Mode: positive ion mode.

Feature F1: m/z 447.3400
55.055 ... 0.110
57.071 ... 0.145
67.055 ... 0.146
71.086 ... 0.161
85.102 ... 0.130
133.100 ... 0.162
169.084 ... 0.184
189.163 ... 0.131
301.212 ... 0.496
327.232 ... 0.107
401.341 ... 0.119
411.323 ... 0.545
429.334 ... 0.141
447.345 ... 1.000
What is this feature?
By mass alone: 71.086 C5H11+. No formula scored well. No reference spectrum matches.

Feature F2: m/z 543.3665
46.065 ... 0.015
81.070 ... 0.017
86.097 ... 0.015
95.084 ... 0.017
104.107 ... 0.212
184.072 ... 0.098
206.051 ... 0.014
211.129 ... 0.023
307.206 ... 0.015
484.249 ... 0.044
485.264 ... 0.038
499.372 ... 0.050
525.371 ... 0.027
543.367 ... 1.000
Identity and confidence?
By mass alone: 86.097 C5H12N+, 81.070 C6H9+, 46.065 C2H8N+. No formula scored well. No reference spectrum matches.

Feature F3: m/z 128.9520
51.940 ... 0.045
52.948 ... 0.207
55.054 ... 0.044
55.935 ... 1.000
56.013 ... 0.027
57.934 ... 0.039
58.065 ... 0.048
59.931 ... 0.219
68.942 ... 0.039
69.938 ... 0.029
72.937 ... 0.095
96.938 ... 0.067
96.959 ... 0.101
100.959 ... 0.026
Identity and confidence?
Likely inorganic or metal-containing ion. Estimated probability 0.80.

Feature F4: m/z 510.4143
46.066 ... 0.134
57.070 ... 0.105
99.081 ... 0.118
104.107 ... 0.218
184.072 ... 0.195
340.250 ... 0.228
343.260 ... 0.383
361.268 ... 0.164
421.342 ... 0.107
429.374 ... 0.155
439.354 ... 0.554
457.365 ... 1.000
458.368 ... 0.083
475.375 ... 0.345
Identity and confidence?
By mass alone: 104.107 C5H14NO+, 46.066 C2H8N+. Possible markers: 104.107 (choline). No formula scored well. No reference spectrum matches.

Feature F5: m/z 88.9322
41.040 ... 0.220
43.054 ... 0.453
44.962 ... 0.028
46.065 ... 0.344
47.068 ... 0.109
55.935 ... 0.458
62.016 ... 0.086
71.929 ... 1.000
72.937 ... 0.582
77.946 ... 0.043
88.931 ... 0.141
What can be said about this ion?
Reads as iron adduct ion (FeHO2+). Estimated probability 0.97.

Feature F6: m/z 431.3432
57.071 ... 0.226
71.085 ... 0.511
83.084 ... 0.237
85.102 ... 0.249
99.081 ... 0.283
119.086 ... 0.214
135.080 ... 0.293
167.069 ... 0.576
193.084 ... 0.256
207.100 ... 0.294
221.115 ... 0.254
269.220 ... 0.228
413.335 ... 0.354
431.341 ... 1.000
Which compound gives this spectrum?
By mass alone: 135.080 C9H11O+, 119.086 C9H11+, 99.081 C6H11O+. No formula scored well. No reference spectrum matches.

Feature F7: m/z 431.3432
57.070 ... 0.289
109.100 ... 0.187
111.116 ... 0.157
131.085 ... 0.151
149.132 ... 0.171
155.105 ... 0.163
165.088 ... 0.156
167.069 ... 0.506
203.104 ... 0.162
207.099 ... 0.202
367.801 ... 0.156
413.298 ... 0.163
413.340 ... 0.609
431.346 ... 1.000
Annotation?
By mass alone: 149.132 C11H17+, 131.085 C10H11+, 57.070 C4H9+. No formula scored well. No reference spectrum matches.

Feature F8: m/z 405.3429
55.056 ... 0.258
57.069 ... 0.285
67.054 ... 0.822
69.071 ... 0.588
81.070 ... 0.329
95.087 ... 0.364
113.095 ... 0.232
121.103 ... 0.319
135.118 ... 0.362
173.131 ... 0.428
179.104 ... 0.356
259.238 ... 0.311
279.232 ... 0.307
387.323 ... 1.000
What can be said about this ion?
By mass alone: 81.070 C6H9+, 67.054 C5H7+. No formula scored well. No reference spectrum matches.

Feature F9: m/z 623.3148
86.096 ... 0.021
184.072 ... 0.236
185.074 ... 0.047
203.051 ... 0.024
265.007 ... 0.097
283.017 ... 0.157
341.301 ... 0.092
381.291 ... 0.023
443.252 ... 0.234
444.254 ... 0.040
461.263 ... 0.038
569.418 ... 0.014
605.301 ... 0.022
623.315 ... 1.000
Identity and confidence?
Mass differences fit C6H12O6 to 443.252. By mass alone: 86.096 C5H12N+. No formula scored well. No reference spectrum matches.

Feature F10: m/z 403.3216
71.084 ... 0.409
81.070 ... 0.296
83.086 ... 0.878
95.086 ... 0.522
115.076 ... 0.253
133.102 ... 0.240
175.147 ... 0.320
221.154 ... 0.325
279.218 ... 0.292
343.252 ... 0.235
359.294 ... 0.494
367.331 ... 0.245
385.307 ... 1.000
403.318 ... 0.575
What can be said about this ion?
By mass alone: 95.086 C7H11+, 81.070 C6H9+. No formula scored well. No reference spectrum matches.

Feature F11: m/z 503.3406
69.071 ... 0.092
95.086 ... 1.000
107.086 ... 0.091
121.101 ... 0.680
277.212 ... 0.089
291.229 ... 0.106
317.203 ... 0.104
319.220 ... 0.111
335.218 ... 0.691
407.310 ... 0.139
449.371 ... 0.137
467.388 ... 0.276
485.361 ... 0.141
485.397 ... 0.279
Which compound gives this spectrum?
By mass alone: 121.101 C9H13+, 107.086 C8H11+, 95.086 C7H11+. No formula scored well. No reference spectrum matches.

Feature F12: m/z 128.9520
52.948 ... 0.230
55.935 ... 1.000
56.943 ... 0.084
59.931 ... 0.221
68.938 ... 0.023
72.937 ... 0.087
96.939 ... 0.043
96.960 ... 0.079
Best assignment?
Likely inorganic or metal-containing ion. Estimated probability 0.80.

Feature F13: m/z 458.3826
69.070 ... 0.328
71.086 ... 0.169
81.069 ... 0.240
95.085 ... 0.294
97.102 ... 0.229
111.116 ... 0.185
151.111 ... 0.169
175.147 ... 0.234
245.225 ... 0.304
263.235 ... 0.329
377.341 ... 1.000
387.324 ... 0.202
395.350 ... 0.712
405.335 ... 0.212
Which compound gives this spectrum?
By mass alone: 151.111 C10H15O+, 95.085 C7H11+, 71.086 C5H11+, 69.070 C5H9+. No formula scored well. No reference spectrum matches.

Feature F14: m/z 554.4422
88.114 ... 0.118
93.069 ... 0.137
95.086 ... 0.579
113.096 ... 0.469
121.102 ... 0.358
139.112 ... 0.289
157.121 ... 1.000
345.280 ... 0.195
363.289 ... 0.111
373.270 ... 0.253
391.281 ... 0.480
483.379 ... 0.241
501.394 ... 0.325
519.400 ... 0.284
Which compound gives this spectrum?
Best ion formula, uncertain: C32H60NO6+. The call may need more than this one scan. Estimated probability 0.69.
Peak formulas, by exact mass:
501.394: C32H53O4+ loss of 2 H2O + NH3
363.289: C23H39O3+
157.121: C9H17O2+
139.112: C9H15O+
121.102: C9H13+
113.096: C7H13O+
95.086: C7H11+
93.069: C7H9+

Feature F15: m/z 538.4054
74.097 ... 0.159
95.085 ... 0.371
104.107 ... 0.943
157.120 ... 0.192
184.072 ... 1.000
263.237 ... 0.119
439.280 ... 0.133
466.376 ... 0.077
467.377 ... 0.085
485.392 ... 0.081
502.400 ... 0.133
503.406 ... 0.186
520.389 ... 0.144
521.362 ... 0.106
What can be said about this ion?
By mass alone: 104.107 C5H14NO+, 95.085 C7H11+, 74.097 C4H12N+. Possible markers: 104.107 (choline). No formula scored well. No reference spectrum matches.

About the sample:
Sample origin: Homo sapiens
Mass spectrometer: 6545 Q-TOF LC/MS
Title: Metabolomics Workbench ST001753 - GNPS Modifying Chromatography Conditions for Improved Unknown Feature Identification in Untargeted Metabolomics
